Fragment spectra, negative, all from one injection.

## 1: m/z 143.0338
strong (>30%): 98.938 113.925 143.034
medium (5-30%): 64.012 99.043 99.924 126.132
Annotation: Reads as inorganic or metal-containing ion. Confidence 0.80. The spectrum may be mixed. RT 25.6 min. Collision energy 21.5.

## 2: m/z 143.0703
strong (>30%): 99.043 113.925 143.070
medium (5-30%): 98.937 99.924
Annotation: Reads as inorganic or metal-containing ion. Confidence 0.80. The spectrum may be mixed. RT 25.6 min. Collision energy 21.5.

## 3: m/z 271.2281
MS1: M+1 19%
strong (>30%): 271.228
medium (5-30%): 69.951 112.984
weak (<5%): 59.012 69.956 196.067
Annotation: Ion formula probably C16H31O3-. A better scan would help confirm this. RT 25.6 min. Collision energy 21.5.

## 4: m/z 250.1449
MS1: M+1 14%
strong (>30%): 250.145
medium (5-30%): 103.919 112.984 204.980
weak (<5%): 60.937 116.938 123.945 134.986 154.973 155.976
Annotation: Reads as inorganic or metal-containing ion. Confidence 0.80. RT 25.6 min. Collision energy 21.5.

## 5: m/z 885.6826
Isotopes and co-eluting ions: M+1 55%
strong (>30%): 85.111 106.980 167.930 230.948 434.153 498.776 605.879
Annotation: Ion formula probably C54H93O9-. A better scan would help confirm this. Some main peaks are unassigned, so the spectrum may be mixed. RT 25.6 min. Collision energy 21.5.

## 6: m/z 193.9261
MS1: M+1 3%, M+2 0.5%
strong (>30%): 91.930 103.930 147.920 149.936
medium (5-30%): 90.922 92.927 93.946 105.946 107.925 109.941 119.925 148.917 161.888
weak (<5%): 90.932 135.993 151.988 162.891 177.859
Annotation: Reads as inorganic or metal-containing ion. Confidence 0.80. RT 25.6 min. Collision energy 21.5.

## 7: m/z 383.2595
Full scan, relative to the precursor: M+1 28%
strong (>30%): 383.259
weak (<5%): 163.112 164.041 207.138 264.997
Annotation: Ion formula probably C25H35O3-. RT 25.6 min. Collision energy 21.5.

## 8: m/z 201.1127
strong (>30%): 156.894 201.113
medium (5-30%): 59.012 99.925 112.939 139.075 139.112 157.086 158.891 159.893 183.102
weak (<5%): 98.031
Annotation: C10H17O4-; most likely C10H18O4 as [M-H]-. No structure assigned. The spectrum may be mixed. RT 25.6 min. Collision energy 21.5.

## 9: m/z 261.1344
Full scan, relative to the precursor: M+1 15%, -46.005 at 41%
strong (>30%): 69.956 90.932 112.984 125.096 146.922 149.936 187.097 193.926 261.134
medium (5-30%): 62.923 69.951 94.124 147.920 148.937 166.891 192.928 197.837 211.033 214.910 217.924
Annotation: The ion is C12H21O6-. Some main peaks are unassigned, so the spectrum may be mixed. RT 25.6 min. Collision energy 21.5.

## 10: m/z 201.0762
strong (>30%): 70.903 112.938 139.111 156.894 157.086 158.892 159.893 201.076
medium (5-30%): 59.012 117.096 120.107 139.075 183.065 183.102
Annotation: Neutral losses: CO2 to 157.086. No confident formula. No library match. The spectrum may be mixed. RT 25.6 min. Collision energy 21.5.

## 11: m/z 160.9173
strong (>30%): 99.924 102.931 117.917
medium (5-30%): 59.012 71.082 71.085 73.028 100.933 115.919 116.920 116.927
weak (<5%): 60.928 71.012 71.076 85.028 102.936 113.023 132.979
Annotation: Reads as inorganic or metal-containing ion. Confidence 0.80. The spectrum may be mixed. RT 25.6 min. Collision energy 21.5.

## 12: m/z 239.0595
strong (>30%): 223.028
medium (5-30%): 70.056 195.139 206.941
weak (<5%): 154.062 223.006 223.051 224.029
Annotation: Formula candidates: C8H15O6S- (35% of fragment height). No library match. The spectrum may be mixed. RT 25.7 min. Collision energy 21.5.

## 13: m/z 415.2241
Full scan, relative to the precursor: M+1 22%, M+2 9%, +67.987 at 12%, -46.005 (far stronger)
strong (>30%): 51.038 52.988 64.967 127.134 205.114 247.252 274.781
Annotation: Ion formula probably C23H31N2O5-. Another ion of the same compound would help confirm this. Some main peaks are unassigned, so the spectrum may be mixed. RT 25.7 min. Collision energy 21.5.

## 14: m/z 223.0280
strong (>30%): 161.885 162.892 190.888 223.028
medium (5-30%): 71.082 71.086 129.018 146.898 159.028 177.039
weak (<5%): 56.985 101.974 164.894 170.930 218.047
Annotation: Reads as inorganic or metal-containing ion. Confidence 0.80. The spectrum may be mixed. RT 25.7 min. Collision energy 21.5.

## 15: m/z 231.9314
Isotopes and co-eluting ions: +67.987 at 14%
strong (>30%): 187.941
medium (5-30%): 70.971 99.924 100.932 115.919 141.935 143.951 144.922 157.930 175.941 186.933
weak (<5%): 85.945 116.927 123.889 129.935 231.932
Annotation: Reads as inorganic or metal-containing ion. Confidence 0.80. RT 25.8 min. Collision energy 21.5.

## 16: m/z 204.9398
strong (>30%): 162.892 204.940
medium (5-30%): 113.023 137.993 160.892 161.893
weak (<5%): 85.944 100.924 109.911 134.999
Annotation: Reads as inorganic or metal-containing ion. A better scan would help confirm this. Confidence 0.78. RT 25.8 min. Collision energy 21.5.

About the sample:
Sample origin: Solanum lycopersicum
Mass spectrometer: Thermo Q Exactive Plus Orbitrap
Preparation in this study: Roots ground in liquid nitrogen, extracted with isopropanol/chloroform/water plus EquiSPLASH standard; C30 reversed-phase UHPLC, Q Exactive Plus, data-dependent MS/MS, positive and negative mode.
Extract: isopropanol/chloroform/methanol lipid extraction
Treatment: control (no waterlogging)
Material: roots
Strain: Moneymaker
Method: C30 reversed phase, negative mode
Dataset: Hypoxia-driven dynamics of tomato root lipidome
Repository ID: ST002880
